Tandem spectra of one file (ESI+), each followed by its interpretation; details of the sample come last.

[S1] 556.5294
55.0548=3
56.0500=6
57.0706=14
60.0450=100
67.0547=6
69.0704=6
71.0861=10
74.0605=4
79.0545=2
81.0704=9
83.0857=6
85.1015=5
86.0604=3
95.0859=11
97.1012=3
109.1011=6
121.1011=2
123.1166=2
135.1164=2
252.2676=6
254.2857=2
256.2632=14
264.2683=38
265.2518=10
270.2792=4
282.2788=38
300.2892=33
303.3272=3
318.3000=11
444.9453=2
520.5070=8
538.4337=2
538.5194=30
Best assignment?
Losses from the precursor: H2O to 538.5194. Peaks explained: 264.2683 C18H34N+, 60.0450 C2H6NO+. Probably Cer 34:0;O3, C34H69NO4, as [M+H]+. Confidence 0.71. Retention time: 432 s.

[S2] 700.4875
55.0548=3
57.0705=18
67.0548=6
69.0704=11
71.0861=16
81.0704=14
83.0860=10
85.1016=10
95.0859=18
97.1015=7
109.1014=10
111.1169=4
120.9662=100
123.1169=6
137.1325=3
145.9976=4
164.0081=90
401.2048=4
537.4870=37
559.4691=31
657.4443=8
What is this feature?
Losses from the precursor: C2H8NO4P to 559.4691. Main product ions: 559.4691 C34H64NaO4+, 164.0081 C2H8NNaO4P+, 95.0859 C7H11+, 57.0705 C4H9+. Ion formula C36H72NNaO8P+; adduct and structure open. Class: Glycerophospholipids. Confidence 0.99. Retention time: 481 s.

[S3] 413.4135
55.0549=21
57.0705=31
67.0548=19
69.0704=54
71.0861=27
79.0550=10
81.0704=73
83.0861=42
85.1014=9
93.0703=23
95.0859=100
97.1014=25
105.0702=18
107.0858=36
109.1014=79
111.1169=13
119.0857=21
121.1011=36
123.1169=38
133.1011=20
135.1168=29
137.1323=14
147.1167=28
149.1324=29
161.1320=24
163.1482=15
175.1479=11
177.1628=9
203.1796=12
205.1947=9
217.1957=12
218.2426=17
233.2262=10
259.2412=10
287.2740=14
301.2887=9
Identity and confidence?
Tentative composition C30H53+. Confidence 0.59. Retention time: 443 s.

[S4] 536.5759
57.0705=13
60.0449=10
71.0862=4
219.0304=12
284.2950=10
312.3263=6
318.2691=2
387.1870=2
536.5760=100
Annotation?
Fragment formulas: 312.3263 C20H42NO+, 284.2950 C18H38NO+, 60.0449 C2H6NO+, 57.0705 C4H9+. Tentative composition C36H74NO+. Confidence 0.71. Retention time: 451 s.
Possible structures for C36H73NO [M+H]+ (probability): N-hexadecyl-N-octadecylacetamide, CCCCCCCCCCCCCCCCCCN(CCCCCCCCCCCCCCCC)C(C)=O: 53% | not listed: 47%

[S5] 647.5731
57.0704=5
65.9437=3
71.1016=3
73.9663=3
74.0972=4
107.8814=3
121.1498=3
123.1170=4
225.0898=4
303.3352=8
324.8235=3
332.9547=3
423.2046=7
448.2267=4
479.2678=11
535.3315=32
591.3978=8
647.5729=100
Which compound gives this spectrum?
Fragments with one fitting formula: 123.1170 C9H15+, 57.0704 C4H9+. Retention time: 466 s.

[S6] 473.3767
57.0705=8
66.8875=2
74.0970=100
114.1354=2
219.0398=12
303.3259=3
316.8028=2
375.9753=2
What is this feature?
Fragments with one fitting formula: 74.0970 C4H12N+. Ranked ion formulas (unconfirmed): C26H53N2O3S+ 0.24. Retention time: 439 s.

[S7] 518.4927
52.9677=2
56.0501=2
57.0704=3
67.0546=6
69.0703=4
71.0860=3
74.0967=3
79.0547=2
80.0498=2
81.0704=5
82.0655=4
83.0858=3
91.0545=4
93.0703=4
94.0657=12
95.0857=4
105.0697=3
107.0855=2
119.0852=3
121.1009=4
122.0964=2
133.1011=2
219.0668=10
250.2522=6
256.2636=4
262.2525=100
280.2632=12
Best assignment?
Fragments: 280.2632 C18H34NO+, 262.2525 C18H32N+, 94.0657 C6H8N+. Tentatively the lipid Cer 34:2;O2 (C34H65NO3, [M+H-H2O]+). Confidence 0.55. Retention time: 430 s.

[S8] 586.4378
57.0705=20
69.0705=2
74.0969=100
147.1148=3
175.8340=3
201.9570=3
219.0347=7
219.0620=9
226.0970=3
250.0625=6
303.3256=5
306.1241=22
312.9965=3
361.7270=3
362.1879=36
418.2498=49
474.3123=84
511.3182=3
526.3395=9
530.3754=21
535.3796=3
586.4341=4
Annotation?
Losses from the precursor: C4H8 to 530.3754. Fragments with one fitting formula: 74.0969 C4H12N+. Retention time: 444 s.

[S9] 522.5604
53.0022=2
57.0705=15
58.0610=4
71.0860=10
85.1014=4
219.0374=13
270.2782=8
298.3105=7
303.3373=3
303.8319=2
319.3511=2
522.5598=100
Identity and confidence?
Main product ions: 298.3105 C19H40NO+, 71.0860 C5H11+, 57.0705 C4H9+. Tentative composition C35H72NO+. Confidence 0.74. Retention time: 479 s.

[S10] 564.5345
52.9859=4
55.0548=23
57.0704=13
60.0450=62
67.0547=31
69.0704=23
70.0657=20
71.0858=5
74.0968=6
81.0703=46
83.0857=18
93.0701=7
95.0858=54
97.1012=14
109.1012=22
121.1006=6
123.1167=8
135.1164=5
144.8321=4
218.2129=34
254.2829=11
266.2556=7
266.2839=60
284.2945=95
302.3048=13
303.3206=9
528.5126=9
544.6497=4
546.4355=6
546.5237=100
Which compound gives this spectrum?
Peaks explained: 546.5237 C36H68NO2+, 284.2945 C18H38NO+, 266.2839 C18H36N+, 60.0450 C2H6NO+. Tentatively the lipid Cer 36:2;O2 (C36H69NO3, [M+H]+). Confidence 0.61. Retention time: 441 s.

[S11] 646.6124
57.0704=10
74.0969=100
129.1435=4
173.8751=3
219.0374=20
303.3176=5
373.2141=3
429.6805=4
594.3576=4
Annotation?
Tentative composition C42H80NO3+. Confidence 0.75. Retention time: 455 s.

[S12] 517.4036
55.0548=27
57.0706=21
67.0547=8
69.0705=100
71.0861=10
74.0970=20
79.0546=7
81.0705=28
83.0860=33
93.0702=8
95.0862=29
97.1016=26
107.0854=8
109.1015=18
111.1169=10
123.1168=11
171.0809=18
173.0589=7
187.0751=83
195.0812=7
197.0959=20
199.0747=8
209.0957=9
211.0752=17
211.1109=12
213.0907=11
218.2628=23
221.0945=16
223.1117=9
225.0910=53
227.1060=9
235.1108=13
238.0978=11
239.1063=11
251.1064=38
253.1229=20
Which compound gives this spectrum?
Fragments with one fitting formula: 123.1168 C9H15+, 111.1169 C8H15+, 109.1015 C8H13+, 97.1016 C7H13+, 83.0860 C6H11+. Retention time: 437 s.

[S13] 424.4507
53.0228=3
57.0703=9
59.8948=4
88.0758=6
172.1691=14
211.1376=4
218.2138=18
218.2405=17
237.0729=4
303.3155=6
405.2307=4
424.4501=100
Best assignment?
Tentative composition C28H58NO+. This scan alone may not settle the call. Retention time: 460 s.

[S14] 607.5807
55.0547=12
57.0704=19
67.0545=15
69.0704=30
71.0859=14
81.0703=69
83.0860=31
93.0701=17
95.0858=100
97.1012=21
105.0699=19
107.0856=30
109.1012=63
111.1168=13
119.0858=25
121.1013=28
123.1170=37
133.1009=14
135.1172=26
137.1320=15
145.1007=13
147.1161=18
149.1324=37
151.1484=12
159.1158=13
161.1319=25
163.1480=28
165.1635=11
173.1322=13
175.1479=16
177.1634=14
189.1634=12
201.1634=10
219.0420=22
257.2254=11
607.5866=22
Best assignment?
Ranked ion formulas (unconfirmed): C43H75O+ 0.82. If right, neutral C43H74O, [M+H]+. Assuming C43H75O+: peaks explained: 95.0858 C7H11+, 81.0703 C6H9+. Retention time: 468 s.

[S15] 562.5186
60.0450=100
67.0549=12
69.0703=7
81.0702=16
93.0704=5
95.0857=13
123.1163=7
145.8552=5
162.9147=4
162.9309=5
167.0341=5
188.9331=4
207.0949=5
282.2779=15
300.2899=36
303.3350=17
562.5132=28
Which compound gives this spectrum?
Fragments: 300.2899 C18H38NO2+, 81.0702 C6H9+, 60.0450 C2H6NO+. Likely formula C36H69NO4 ([M+H-H2O]+, ion C36H68NO3+). Confidence 0.80. Retention time: 449 s.

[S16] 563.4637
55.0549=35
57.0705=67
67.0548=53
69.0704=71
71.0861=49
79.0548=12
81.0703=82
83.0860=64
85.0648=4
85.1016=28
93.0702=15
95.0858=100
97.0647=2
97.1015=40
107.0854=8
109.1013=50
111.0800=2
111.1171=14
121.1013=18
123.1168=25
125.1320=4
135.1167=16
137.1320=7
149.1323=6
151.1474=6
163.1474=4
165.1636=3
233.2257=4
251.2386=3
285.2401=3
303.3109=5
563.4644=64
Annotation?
Fragments with one fitting formula: 109.1013 C8H13+, 95.0858 C7H11+, 83.0860 C6H11+, 81.0703 C6H9+, 69.0704 C5H9+. Ranked ion formulas (unconfirmed): C33H64NaO5+ 0.11; C30H63N2O7+ 0.10. Retention time: 482 s.

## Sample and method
Sample origin: Streptomyces sp.
Mass spectrometer: Q Exactive HF
Study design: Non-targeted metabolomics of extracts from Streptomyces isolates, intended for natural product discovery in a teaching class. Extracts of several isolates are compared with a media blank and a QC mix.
This injection: method: high mass range acquisition
Project: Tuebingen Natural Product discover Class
